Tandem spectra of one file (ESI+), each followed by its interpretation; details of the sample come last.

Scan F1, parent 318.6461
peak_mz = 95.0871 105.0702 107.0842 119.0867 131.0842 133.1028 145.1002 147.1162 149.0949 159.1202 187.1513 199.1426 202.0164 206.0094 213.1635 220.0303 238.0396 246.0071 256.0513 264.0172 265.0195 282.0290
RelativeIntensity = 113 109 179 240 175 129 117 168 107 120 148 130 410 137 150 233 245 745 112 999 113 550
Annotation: By mass alone: 105.0702 C8H9+. Retention 5.9 min.

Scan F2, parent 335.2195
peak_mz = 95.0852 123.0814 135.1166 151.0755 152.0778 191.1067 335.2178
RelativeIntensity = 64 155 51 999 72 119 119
ann = [C7H11+] [C8H11O+] [C10H15+] [C9H11O2+] - [C12H15O2+] -
Annotation: Ion formula probably C20H31O4+. A better scan would help confirm this. (p = 0.73). Retention 5.9 min.

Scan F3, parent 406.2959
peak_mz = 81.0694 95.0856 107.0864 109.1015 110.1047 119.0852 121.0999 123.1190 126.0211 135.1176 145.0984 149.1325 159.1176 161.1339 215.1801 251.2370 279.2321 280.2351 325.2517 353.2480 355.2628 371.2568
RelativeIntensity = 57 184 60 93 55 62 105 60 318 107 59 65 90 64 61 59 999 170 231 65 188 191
ann = [C6H9+] [C7H11+] [C8H11+] [C8H13+] - [C9H11+] - - - [C10H15+] - [C11H17+] [C12H15+] - [C16H23+] [C17H31O+] [C18H31O2+] - [C23H33O+ loss of CH7NO3] [C24H33O2+ loss of 2 H2O + NH3] - [C24H35O3+ loss of H2O + NH3]
Annotation: Ion C24H40NO4+, likely [M+NH4]+ of C24H36O4; structure open. Class: Steroids and steroid derivatives. A better scan would help confirm this. (p = 0.80). Retention 5.9 min.
Ranked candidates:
40% 3,12-Diketocholanic acid, CC(CCC(=O)O)C1CCC2C3CCC4CC(=O)CCC4(C)C3CC(=O)C12C as [M+NH4]+
3% CC(CCC(N)=O)C1CCC2C3C(O)CC4CC(O)CCC4(C)C3CC(=O)C12C as [M+H]+
3% 7,12-Dioxo-5beta-cholan-24-oic acid, CC(CCC(=O)O)C1CCC2C3C(=O)CC4CCCCC4(C)C3CC(=O)C12C as [M+NH4]+
54% none of these

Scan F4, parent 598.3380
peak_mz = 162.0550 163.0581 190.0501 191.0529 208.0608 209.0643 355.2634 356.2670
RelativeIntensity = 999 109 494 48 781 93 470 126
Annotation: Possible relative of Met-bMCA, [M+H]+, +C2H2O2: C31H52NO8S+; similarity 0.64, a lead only. Retention 5.9 min.

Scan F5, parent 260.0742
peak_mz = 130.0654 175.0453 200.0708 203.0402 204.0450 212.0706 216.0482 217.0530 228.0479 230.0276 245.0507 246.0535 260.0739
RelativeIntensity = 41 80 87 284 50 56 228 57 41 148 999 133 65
ann = [C9H8N+] - [C12H10NO2+ loss of C2H4S] [C11H9NOS+•] - [C13H10NO2+ loss of CH4S] [C12H10NOS+ loss of C2H4O] - [C13H10NOS+ loss of CH4O] [C12H8NO2S+ loss of C2H6] [C13H11NO2S+•] - [C14H14NO2S+ (precursor)]
Annotation: Ion C14H14NO2S+, likely [M+H]+ of C14H13NO2S; structure open. (p = 0.88). Retention 6.0 min.

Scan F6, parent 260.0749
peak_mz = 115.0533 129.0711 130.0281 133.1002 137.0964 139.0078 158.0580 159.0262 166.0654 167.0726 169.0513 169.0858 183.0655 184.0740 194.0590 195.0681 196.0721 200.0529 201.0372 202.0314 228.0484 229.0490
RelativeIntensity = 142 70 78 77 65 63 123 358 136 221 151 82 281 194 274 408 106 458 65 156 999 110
ann = [C9H7+] [C10H9+] - - - - - [C10H7S+] [C12H8N+ loss of C2H6O2S] [C12H9N+•] [C11H7NO+•] - - - [C13H8NO+ loss of CH6OS] [C13H9NO+•] - [C12H10NS+ loss of C2H4O2] [C12H9OS+ loss of C2H5NO] [C11H8NOS+ loss of C3H6O] [C13H10NOS+ loss of CH4O] -
Annotation: Ion C14H14NO2S+, likely [M+H]+ of C14H13NO2S; structure open. (p = 0.80). Retention 5.9 min.
Ranked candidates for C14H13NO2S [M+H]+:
11% COC(=O)C1=CSC(C)c2c1[nH]c1ccccc21
89% none of these

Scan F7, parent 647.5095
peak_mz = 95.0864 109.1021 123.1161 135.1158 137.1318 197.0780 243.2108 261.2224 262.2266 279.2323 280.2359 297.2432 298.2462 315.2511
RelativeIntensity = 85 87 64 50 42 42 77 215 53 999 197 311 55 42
ann = [C7H11+] [C8H13+] [C9H15+] - [C10H17+] - [C18H27+] [C18H29O+] - [C18H31O2+] - [C18H33O3+] - -
Annotation: Ion formula probably C36H71O9+. (p = 0.57). Retention 6.2 min.

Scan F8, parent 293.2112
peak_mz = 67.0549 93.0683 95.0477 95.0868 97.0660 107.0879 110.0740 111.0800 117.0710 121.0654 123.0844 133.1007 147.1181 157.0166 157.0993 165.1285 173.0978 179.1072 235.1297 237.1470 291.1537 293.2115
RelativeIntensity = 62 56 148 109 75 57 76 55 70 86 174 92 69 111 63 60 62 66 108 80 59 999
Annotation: Ion formula probably C18H29O3+. A better scan would help confirm this. Retention 6.2 min.

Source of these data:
Source: Mus musculus
Instrument: maXis
Preparation in this study: Fecal samples extracted with methanol; C18 reversed-phase UHPLC, Bruker maXis Impact, positive polarity LC-MS/MS.
Sample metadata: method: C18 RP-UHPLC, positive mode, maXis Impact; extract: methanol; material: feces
Study: SEED Mouse Fecal
